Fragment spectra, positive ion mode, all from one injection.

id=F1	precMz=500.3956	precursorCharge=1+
57.0704 5195 "C4H9+"
59.0610 443
71.0858 4729 "C5H11+"
81.0701 470 "C6H9+"
83.0858 495 "C6H11+"
85.1014 2944 "C6H13+"
87.0443 491 "C4H7O2+"
89.0598 10000
93.0699 925 "C7H9+"
95.0493 649 "C6H7O+"
95.0859 477 "C7H11+"
99.1172 455 "C7H15+"
109.1018 381
121.0648 8013 "C8H9O+"
122.0684 638
133.0859 6758
134.0899 348
135.0811 378
147.0800 870 "C10H11O+"
149.0966 341
163.1119 330
165.0910 5112 "C10H13O2+"
166.0939 668
177.1121 1027
209.1173 2443 "C12H17O3+"
210.1218 399
227.1277 580 "C12H19O4+"
271.1560 408
289.2518 1052
315.1799 9854 "C16H27O6+"
316.1836 1580
333.2785 1188
334.2846 374
447.3474 828 "C28H47O4+"
483.3678 1092 "C28H51O6+"
484.3764 461
END
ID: Tentatively CCCCCCCCCCCCc1ccc(OCCOCCOCCOCCOCCO)cc1 or a related isomer (C28H50O6, [M+NH4]+). Likely class: Benzene and substituted derivatives. Estimated probability 0.51. tR 301 s.
Ranked candidates for C28H50O6 [M+NH4]+: 17% CCCCCCCCCCCCc1ccc(OCCOCCOCCOCCOCCO)cc1; 5% CCCCCCCCCC(C)(C)c1ccc(OCCOCCOCCOCCOCCO)cc1 (in silico); 78% other

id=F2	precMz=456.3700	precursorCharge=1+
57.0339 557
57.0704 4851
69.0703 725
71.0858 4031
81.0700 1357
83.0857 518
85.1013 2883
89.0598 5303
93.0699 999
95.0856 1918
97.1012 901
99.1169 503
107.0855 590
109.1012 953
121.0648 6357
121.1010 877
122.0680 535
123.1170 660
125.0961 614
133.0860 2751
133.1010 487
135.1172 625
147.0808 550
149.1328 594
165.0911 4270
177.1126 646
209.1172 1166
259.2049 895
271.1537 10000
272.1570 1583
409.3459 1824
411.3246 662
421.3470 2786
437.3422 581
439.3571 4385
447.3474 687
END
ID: Low-mass fragments fit 149.1328 C11H17+, 135.1172 C10H15+, 123.1170 C9H15+, 121.1010 C9H13+, 109.1012 C8H13+, 107.0855 C8H11+, 99.1169 C7H15+, 97.1012 C7H13+, 95.0856 C7H11+, 93.0699 C7H9+, 89.0598 C4H9O2+, 85.1013 C6H13+, 83.0857 C6H11+, 81.0700 C6H9+, 71.0858 C5H11+, 69.0703 C5H9+, 57.0704 C4H9+, 57.0339 C3H5O+. Often a marker: 89.0598 (polyethylene glycol unit); isomers are possible. tR 302 s.

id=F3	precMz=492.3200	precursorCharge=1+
57.0704 1824 "C4H9+"
59.0496 498 "C3H7O+"
69.0701 487 "C5H9+"
71.0132 1375 "C3H3O2+"
71.0495 259
71.0859 891 "C5H11+"
81.0701 478 "C6H9+"
83.0857 265
85.1011 548 "C6H13+"
87.0440 517 "C4H7O2+"
89.0234 10000 "C3H5O3+"
89.0599 819 "C4H9O2+"
93.0699 262
95.0855 700 "C7H11+"
99.0078 980 "C4H3O3+"
107.0852 478 "C8H11+"
109.1012 836 "C8H13+"
113.0230 609 "C5H5O3+"
121.1009 511 "C9H13+"
133.0855 497 "C6H13O3+"
145.0859 4915 "C7H13O3+"
146.0891 439
149.1322 524 "C11H17+"
185.0082 257
191.1036 420
201.1478 435 "C11H21O3+"
207.0410 496
251.0313 818
261.0957 691 "C11H17O7+"
275.1993 369
299.1476 468
317.1591 2227 "C15H25O7+"
373.2214 913 "C19H33O7+"
447.3444 611
450.3060 3977 "C22H44NO8+"
451.3134 777
END
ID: Best ion formula, uncertain: C24H46NO9+. A better scan would help confirm this. Estimated probability 0.60. tR 303 s.

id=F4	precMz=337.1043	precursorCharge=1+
55.0549 122 "C4H7+"
57.0703 345 "C4H9+"
67.0545 87 "C5H7+"
69.0703 398 "C5H9+"
71.0859 322 "C5H11+"
80.9481 84
81.0700 268 "C6H9+"
83.0857 403 "C6H11+"
85.1010 94 "C6H13+"
90.9765 121
93.0698 119 "C7H9+"
95.0854 342 "C7H11+"
97.1011 383 "C7H13+"
99.0805 57
107.0855 98 "C8H11+"
109.1012 342 "C8H13+"
111.0803 85 "C7H11O+"
111.1164 99
119.0857 90 "C9H11+"
123.1170 86
133.1013 110 "C10H13+"
135.1174 95 "C10H15+"
147.1169 92 "C11H15+"
149.1328 63
150.9795 54
151.1109 62
161.1315 63
235.1684 54
296.1507 126
319.2266 1714
320.2310 402
337.1044 10000 "C18H18NaO5+ precursor"
END
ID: Likely formula C18H18O5 ([M+Na]+, ion C18H18NaO5+). Estimated probability 0.75. tR 303 s.

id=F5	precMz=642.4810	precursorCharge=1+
57.0703 3545 "C4H9+"
59.0497 421 "C3H7O+"
59.0608 288
67.0548 266
69.0704 889 "C5H9+"
71.0858 5005 "C5H11+"
73.0287 5186 "C3H5O2+"
73.0652 950 "C4H9O+"
81.0701 980 "C6H9+"
83.0855 709 "C6H11+"
85.1013 2642 "C6H13+"
87.0442 1475 "C4H7O2+"
89.0598 10000 "C4H9O2+"
91.0541 343
93.0702 296
95.0856 1019 "C7H11+"
97.1012 392
103.0390 922 "C4H7O3+"
109.1013 869 "C8H13+"
117.0911 861 "C6H13O2+"
119.0856 322
121.0647 295
121.1012 273
123.1173 295
125.0961 331
131.0704 372
133.0861 5601 "C6H13O3+"
135.1171 373
147.1165 400 "C11H15+"
149.0963 356
159.1170 262
173.1322 291
177.1122 1844 "C8H17O4+"
293.2086 367
447.3476 837
625.4830 268
END
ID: Likely formula C32H64O11 ([M+NH4]+, ion C32H68NO11+). A better scan would help confirm this. Estimated probability 0.85. tR 303 s.
Ranked candidates for C32H64O11 [M+NH4]+: 12% CCCCCCCCCCCCCOCCOCCOCCOCCOCCOCCOCCOCCOCCOC=O (in silico); 4% CCCCCCCCCCCCCOCCOCCOCCOCCOCCOCCOCCOCCOCCC(=O)O; 84% other

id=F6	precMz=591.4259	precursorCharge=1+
81.0701 1670 "C6H9+"
85.0285 249
95.0855 358
107.0491 332
109.1013 238
157.1013 334
411.3623 10000 "C29H47O+"
412.3657 3157
429.3728 536 "C29H49O2+"
END
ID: Tentatively CCC(CCC(C)C1CCC2C3C(=O)C=C4CC(OC5OC(CO)C(O)C(O)C5O)CCC4(C)C3CCC12C)C(C)C or a related isomer (C35H58O7, [M+H]+). Likely class: Steroids and steroid derivatives. Estimated probability 0.67. tR 303 s.
Ranked candidates for C35H58O7 [M+H]+: 67% CCC(CCC(C)C1CCC2C3C(=O)C=C4CC(OC5OC(CO)C(O)C(O)C5O)CCC4(C)C3CCC12C)C(C)C; 33% other

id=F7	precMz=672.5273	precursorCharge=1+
57.0704 2705 "C4H9+"
59.0496 886 "C3H7O+"
69.0702 427 "C5H9+"
71.0859 2888 "C5H11+"
73.0287 228
73.0651 1062 "C4H9O+"
80.9481 818
81.0701 229
82.9451 318
83.0857 583 "C6H11+"
85.1013 2190 "C6H13+"
87.0442 1187 "C4H7O2+"
89.0598 10000 "C4H9O2+"
90.0630 381
95.0855 287
97.1012 712 "C7H13+"
99.1166 294
103.0753 253
107.0703 275
109.1012 302
111.1167 332
117.0910 807 "C6H13O2+"
133.0860 5571 "C6H13O3+"
134.0893 310
177.1124 1865 "C8H17O4+"
221.1386 261
285.2780 392
447.3481 559
448.3528 248
END
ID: Tentatively CCCCCCCCCCCCCCOCCOCCOCCOCCOCCOCCOCCOCCOCCOCCO or a related isomer (C34H70O11, [M+NH4]+). Likely class: Organooxygen compounds. Estimated probability 0.59. tR 304 s.
Ranked candidates for C34H70O11 [M+NH4]+: 59% CCCCCCCCCCCCCCOCCOCCOCCOCCOCCOCCOCCOCCOCCOCCO; 41% other

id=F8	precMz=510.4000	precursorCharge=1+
55.0548 502 "C4H7+"
57.0704 4573 "C4H9+"
59.0496 1122 "C3H7O+"
69.0704 779 "C5H9+"
71.0859 4390 "C5H11+"
73.0287 3394 "C3H5O2+"
81.0700 862 "C6H9+"
83.0856 806 "C6H11+"
85.0649 706 "C5H9O+"
85.1014 2725 "C6H13+"
87.0440 951 "C4H7O2+"
89.0598 10000 "C4H9O2+"
95.0854 1087 "C7H11+"
97.1012 694 "C7H13+"
99.0441 1461 "C5H7O2+"
101.0596 951 "C5H9O2+"
103.0390 2391 "C4H7O3+"
103.0754 867 "C5H11O2+"
107.0857 572 "C8H11+"
109.1012 770 "C8H13+"
111.1169 764 "C8H15+"
113.0598 550 "C6H9O2+"
121.1014 686 "C9H13+"
133.0859 5923 "C6H13O3+"
133.1006 926 "C10H13+"
147.1016 598 "C7H15O3+"
175.1112 1213 "C12H15O+"
177.1125 1813 "C8H17O4+"
193.1223 1205 "C12H17O2+"
211.1329 1102 "C12H19O3+"
247.2418 505 "C18H31+"
265.2523 713 "C18H33O+"
283.1750 3242 "C12H27O7+"
283.2635 786
447.3462 972
465.3788 518 "C25H53O7+"
END
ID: Likely formula C26H52O8 ([M+NH4]+, ion C26H56NO8+). Estimated probability 0.89. tR 304 s.
Ranked candidates for C26H52O8 [M+NH4]+: 35% CCCCCCCCCCCCCC(=O)OCCOCCOCCOCCOCCOCCO; 6% CCCCCCCCCCCCCOCCOCCOCCOCCOCCOCCC(=O)O; 59% other

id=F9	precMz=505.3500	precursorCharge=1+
57.0704 932 "C4H9+"
59.0608 223
69.0703 272 "C5H9+"
71.0857 425 "C5H11+"
81.0700 809 "C6H9+"
83.0492 195 "C5H7O+"
83.0856 300 "C6H11+"
85.1014 404 "C6H13+"
87.0439 191 "C4H7O2+"
89.0601 375
93.0701 193 "C7H9+"
95.0855 925 "C7H11+"
97.0647 657 "C6H9O+"
101.0712 359
107.0854 337 "C8H11+"
109.1010 338 "C8H13+"
111.0807 231 "C7H11O+"
121.1012 302 "C9H13+"
127.1115 192 "C8H15O+"
133.0858 326
133.1008 231 "C10H13+"
135.0798 208 "C9H11O+"
180.9892 354
191.1798 290 "C14H23+"
201.1120 979 "C10H17O4+"
209.0067 249 "C7H6NaO6+"
225.1099 1239 "C10H18NaO4+"
233.1553 202 "C15H21O2+"
235.0000 330
262.9957 704
289.1643 262
313.2746 278 "C19H37O3+"
406.8189 191
443.3511 335 "C27H48NaO3+"
465.3330 397
505.3495 10000 "C28H50NaO6+ precursor"
END
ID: Best ion formula, uncertain: C28H50NaO6+. Estimated probability 0.58. tR 305 s.

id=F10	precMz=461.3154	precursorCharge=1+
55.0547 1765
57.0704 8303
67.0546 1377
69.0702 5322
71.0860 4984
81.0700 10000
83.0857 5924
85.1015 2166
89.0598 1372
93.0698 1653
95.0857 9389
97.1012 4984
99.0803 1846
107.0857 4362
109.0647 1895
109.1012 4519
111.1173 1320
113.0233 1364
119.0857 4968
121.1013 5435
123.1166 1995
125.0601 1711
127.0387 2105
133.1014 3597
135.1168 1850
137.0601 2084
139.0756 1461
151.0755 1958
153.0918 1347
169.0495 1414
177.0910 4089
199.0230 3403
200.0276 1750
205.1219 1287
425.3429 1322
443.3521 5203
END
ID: Low-mass fragments fit 135.1168 C10H15+, 133.1014 C10H13+, 123.1166 C9H15+, 121.1013 C9H13+, 119.0857 C9H11+, 113.0233 C5H5O3+, 111.1173 C8H15+, 109.1012 C8H13+, 107.0857 C8H11+, 97.1012 C7H13+, 95.0857 C7H11+, 93.0698 C7H9+, 89.0598 C4H9O2+, 85.1015 C6H13+, 83.0857 C6H11+, 81.0700 C6H9+, 71.0860 C5H11+, 69.0702 C5H9+, 67.0546 C5H7+, 57.0704 C4H9+, 55.0547 C4H7+. tR 305 s.

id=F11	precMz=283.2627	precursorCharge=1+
55.0548 2866 "C4H7+"
57.0704 8115 "C4H9+"
67.0546 2622 "C5H7+"
69.0702 9238 "C5H9+"
71.0859 6353 "C5H11+"
79.0543 1005 "C6H7+"
81.0701 6597 "C6H9+"
83.0857 10000 "C6H11+"
85.1015 2742 "C6H13+"
89.0597 3757
93.0698 2935 "C7H9+"
95.0856 6406 "C7H11+"
97.0648 3440 "C6H9O+"
97.1012 6929 "C7H13+"
107.0856 4485 "C8H11+"
109.1013 4109 "C8H13+"
111.0802 2812 "C7H11O+"
111.1170 3462 "C8H15+"
121.1011 6934 "C9H13+"
123.1169 4297 "C9H15+"
125.0961 1648 "C8H13O+"
125.1324 1044 "C9H17+"
133.0860 1331
135.1168 6851 "C10H15+"
137.1327 2061 "C10H17+"
139.1118 1151 "C9H15O+"
149.1326 6123 "C11H17+"
163.1482 2815
177.1639 969
219.2108 8442 "C16H27+"
220.2144 2355
237.2217 6104 "C16H29O+"
238.2253 1152
242.2843 8081
243.2870 1240
283.2631 1633 "C18H35O2+ precursor"
END
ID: Ion formula C18H35O2+; adduct and structure open. Likely class: Fatty Acyls. Estimated probability 1.00. tR 305 s.

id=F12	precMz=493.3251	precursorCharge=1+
57.0703 1118 "C4H9+"
71.0131 1733 "C3H3O2+"
71.0859 316
81.0700 332
87.0440 307
89.0234 10000 "C3H5O3+"
89.0596 506
90.0264 388
95.0855 333
99.0076 753 "C4H3O3+"
107.0854 272
109.1009 347
127.0750 428 "C7H11O2+"
145.0859 4563 "C7H13O3+"
146.0890 517
155.0700 366
261.0956 426
299.1476 386
317.1595 1241
318.1605 372
373.2206 491
447.3451 434
END
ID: Best ion formula, uncertain: C30H46NaO4+. A better scan would help confirm this. Estimated probability 0.60. tR 305 s.
Ranked candidates for C30H46O4 [M+Na]+: 12% enoxolone, CC1(C(=O)O)CCC2(C)CCC3(C)C(=CC(=O)C4C5(C)CCC(O)C(C)(C)C5CCC43C)C2C1; 88% other

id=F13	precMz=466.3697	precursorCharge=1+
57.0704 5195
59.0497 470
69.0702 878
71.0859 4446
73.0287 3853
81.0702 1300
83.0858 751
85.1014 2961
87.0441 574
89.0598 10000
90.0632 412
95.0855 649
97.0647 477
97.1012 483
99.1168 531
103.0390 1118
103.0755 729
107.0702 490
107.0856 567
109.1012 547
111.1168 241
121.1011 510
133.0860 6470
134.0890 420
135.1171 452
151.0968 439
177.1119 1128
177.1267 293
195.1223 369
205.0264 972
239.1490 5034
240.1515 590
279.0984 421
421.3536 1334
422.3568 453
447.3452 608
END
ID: Low-mass fragments fit 121.1011 C9H13+, 109.1012 C8H13+, 107.0856 C8H11+, 103.0390 C4H7O3+, 99.1168 C7H15+, 95.0855 C7H11+, 89.0598 C4H9O2+, 87.0441 C4H7O2+, 85.1014 C6H13+, 83.0858 C6H11+, 81.0702 C6H9+, 73.0287 C3H5O2+, 71.0859 C5H11+, 69.0702 C5H9+, 57.0704 C4H9+. Often a marker: 89.0598 (polyethylene glycol unit); isomers are possible. tR 305 s.

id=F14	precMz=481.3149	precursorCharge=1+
55.0547 984 "C4H7+"
57.0704 4274 "C4H9+"
67.0545 446 "C5H7+"
69.0701 803 "C5H9+"
71.0859 4450 "C5H11+"
73.0650 389
81.0703 1533 "C6H9+"
83.0858 1578 "C6H11+"
85.1014 2996 "C6H13+"
87.0442 7464 "C4H7O2+"
89.0598 10000
90.0631 444
93.0697 938 "C7H9+"
95.0856 1272 "C7H11+"
97.1011 1627 "C7H13+"
99.0438 414 "C5H7O2+"
107.0852 720 "C8H11+"
109.1010 447 "C8H13+"
121.1009 735 "C9H13+"
123.1170 437 "C9H15+"
125.0963 1474 "C8H13O+"
131.0702 374
133.0860 4147
143.0697 1089 "C7H11O3+"
177.1111 984
195.1226 1461 "C8H19O5+"
239.1476 802 "C10H23O6+"
269.2469 771 "C17H33O2+"
281.1703 429
283.1743 1085 "C12H27O7+"
345.2368 389
377.3253 1097 "C21H45O5+"
378.3250 349
399.1970 394
425.2144 1556
447.3455 1273
END
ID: Likely formula C25H46O7 ([M+Na]+, ion C25H46NaO7+). Estimated probability 0.76. tR 306 s.

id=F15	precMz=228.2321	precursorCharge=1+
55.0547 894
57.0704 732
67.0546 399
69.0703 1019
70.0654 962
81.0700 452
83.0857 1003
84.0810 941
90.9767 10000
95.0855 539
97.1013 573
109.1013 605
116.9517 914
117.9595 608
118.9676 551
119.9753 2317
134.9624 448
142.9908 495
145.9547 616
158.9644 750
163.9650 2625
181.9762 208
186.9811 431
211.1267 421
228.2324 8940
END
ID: Ion formula C14H30NO+; adduct and structure open. A better scan would help confirm this. Some main peaks are unassigned, so the spectrum may be mixed. tR 306 s.

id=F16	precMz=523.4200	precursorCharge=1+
57.0704 3997 "C4H9+"
59.0496 765 "C3H7O+"
69.0703 724 "C5H9+"
71.0859 3748 "C5H11+"
73.0653 674 "C4H9O+"
81.0701 911 "C6H9+"
83.0857 898 "C6H11+"
85.1015 2544 "C6H13+"
87.0442 10000 "C4H7O2+"
89.0598 9272
93.0701 424 "C7H9+"
95.0855 763 "C7H11+"
99.0439 956 "C5H7O2+"
101.0600 357
101.0710 420
107.0859 343
109.1011 851 "C8H13+"
117.0910 392
123.1168 343
127.1115 734 "C8H15O+"
131.0337 418 "C5H7O4+"
131.0705 716 "C6H11O3+"
133.0860 5249
152.9955 369
177.1119 1130
180.9893 2140
184.0732 439
219.0057 767
235.0009 2028
239.1487 339
244.9844 344
262.9950 3723
283.1748 395
447.3478 927
479.3951 399
483.3464 1595
END
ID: Best ion formula, uncertain: C28H59O8+. Estimated probability 0.56. tR 307 s.
Ranked candidates for C28H58O8 [M+H]+: 46% CCCCCCCCCCCCCCOCCOCCOCCOCCOCCOCCOCCO; 54% other

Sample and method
Species: Homo sapiens
Mass spectrometer: Q Exactive
Sample metadata: time: day 4; method: C18 reverse phase, positive ESI, Q Exactive; extract: ethanol-water (9:1); material: oral cavity swab
Accession: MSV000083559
